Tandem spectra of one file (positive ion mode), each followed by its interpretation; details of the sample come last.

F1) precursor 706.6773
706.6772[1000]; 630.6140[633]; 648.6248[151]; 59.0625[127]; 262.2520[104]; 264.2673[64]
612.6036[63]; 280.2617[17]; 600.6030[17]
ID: Tentative formulas, best first: C44H88N3O3+, score 0.24. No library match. Elutes at 8.7 min.

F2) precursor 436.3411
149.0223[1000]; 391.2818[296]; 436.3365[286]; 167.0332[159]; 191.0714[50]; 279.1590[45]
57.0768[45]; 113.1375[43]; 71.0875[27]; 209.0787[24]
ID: Losses from the precursor: C2H7N to 391.2818. C26H46NO4+; most likely C26H42O4 as [M+NH4]+. No structure assigned. A better scan would help confirm this. (p = 0.86). Elutes at 8.9 min.

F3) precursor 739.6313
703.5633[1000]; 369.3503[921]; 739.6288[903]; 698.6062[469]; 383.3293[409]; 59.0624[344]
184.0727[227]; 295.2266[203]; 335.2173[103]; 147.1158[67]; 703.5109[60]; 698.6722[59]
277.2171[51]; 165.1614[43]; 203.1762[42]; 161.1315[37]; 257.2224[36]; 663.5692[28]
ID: Ion formula probably C47H83N2O4+. This ion alone may not settle the call. (p = 0.86). Elutes at 8.6 min.

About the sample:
Source: Homo sapiens
Material: plasma
Data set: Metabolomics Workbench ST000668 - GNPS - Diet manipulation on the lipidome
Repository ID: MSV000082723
